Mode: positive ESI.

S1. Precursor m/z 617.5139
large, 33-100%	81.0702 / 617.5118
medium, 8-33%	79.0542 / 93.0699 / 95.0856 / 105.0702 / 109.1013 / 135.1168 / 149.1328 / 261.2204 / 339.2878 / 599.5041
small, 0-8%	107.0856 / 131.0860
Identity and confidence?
Best ion formula, uncertain: C39H69O5+. RT = 6.6 min.
Assigned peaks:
- 79.0542 = C6H7+
- 81.0702 = C6H9+
- 93.0699 = C7H9+
- 95.0856 = C7H11+
- 105.0702 = C8H9+
- 107.0856 = C8H11+
- 109.1013 = C8H13+
- 131.0860 = C10H11+
- 135.1168 = C10H15+
- 149.1328 = C11H17+
- 599.5041 = C39H67O4+ loss of H2O
- 617.5118 = C39H69O5+ precursor

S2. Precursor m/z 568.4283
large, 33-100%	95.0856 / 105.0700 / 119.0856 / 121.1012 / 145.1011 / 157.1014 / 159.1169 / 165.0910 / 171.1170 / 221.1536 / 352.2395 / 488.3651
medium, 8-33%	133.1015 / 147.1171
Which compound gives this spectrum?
Best ion formula, uncertain: C36H59NO2P+. Another ion of the same compound would help confirm this. RT = 6.8 min

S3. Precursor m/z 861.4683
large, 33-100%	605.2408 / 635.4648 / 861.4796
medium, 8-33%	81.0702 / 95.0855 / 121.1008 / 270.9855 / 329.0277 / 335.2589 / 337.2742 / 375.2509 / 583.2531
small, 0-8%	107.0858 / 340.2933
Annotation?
Fragments with one fitting formula: 121.1008 C9H13+, 107.0858 C8H11+, 95.0855 C7H11+, 81.0702 C6H9+. RT = 7.7 min

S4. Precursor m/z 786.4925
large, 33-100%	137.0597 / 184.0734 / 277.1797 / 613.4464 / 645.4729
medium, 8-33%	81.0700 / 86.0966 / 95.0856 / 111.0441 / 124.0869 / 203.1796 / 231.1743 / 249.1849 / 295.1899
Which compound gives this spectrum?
Mass differences fit C2H8NO4P to 645.4729. Fragments with one fitting formula: 124.0869 C6H10N3+, 111.0441 C6H7O2+, 95.0856 C7H11+, 86.0966 C5H12N+, 81.0700 C6H9+. RT = 7.7 min

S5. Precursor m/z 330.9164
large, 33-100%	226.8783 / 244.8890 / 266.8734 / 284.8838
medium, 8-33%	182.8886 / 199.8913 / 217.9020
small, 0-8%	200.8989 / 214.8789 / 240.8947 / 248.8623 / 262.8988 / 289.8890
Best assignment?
Likely inorganic or metal-containing ion. RT = 7.8 min

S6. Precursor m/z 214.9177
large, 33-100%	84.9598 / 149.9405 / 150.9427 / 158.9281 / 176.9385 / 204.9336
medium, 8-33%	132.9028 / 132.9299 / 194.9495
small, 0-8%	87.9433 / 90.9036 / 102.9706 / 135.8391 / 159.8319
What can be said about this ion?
Likely inorganic or metal-containing ion. RT = 7.8 min

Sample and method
Organism or sample type: Cucumis melo
MS platform: Q Exactive
Material: leaf 1
Treatment: Bacillus FZB42
Dataset: bacterized plants
Accession: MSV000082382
